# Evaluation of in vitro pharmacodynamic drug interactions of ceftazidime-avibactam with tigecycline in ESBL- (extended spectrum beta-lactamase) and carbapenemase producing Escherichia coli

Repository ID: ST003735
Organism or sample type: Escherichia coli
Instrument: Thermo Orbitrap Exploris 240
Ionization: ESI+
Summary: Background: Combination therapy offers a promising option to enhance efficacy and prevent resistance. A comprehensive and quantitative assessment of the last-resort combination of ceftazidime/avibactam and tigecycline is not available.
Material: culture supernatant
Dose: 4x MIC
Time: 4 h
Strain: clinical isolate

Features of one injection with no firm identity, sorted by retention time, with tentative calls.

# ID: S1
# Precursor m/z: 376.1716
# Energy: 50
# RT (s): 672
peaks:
69.0698|12 (C5H9+)
70.0287|16 (C3H4NO+)
70.0651|4
72.0808|8 (C4H10N+)
74.0235|6 (C2H4NO2+)
84.0442|23 (C4H6NO+)
84.0807|25 (C5H10N+)
85.0842|9
86.0963|100 (C5H12N+)
87.0999|8
102.0547|12 (C4H8NO2+)
129.1022|8 (C6H13N2O+)
130.0499|22 (C5H8NO3+)
130.0862|8 (C6H12NO2+)
130.1061|5
147.1128|7 (C6H15N2O2+)
148.0606|10 (C5H10NO4+)
201.1244|6
202.1271|4
217.0819|9 (C8H13N2O5+)
245.0774|4 (C9H13N2O6+)
263.0875|20 (C9H15N2O7+)
//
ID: Ion C15H26N3O8+, likely [M+H]+ of C15H25N3O8; structure open.
Candidates for C15H25N3O8 [M+H]+, with the chance of each: 13% Leu-Asp-Glu, CC(C)CC(N)C(=O)NC(CC(=O)O)C(=O)NC(CCC(=O)O)C(=O)O; 8% Ile-Asp-Glu, CCC(C)C(N)C(=O)NC(CC(=O)O)C(=O)NC(CCC(=O)O)C(=O)O; 79% none of these

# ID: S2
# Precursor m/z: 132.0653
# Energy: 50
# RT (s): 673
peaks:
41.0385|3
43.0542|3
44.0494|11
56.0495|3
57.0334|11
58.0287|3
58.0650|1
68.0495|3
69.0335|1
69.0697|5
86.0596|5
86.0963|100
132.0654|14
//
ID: Ion formula C5H10NO3+; adduct and structure open. Some main peaks are unassigned, so the spectrum may be mixed. The spectrum may be mixed.

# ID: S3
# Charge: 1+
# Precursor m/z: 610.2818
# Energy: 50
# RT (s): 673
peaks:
70.0649|100 (C4H8N+)
71.0683|13
86.0599|14 (C4H8NO+)
104.9451|9
127.0866|27 (C6H11N2O+)
189.0869|12 (C7H13N2O4+)
247.1713|8
287.1438|13 (C9H23N2O8+)
288.1998|7
332.9357|8
//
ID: Tentatively NCC(=O)N1CCCC1C(=O)N1CC(O)CC1C(=O)NCC(=O)N1CCCC1C(=O)N1CC(O)CC1C(=O)NCC(=O)O or a related isomer (C26H39N7O10, [M+H]+). Likely class: Carboxylic acids and derivatives. This scan alone may not settle the call.
Candidates for C26H39N7O10 [M+H]+, with the chance of each: 50% NCC(=O)N1CCCC1C(=O)N1CC(O)CC1C(=O)NCC(=O)N1CCCC1C(=O)N1CC(O)CC1C(=O)NCC(=O)O; 50% none of these
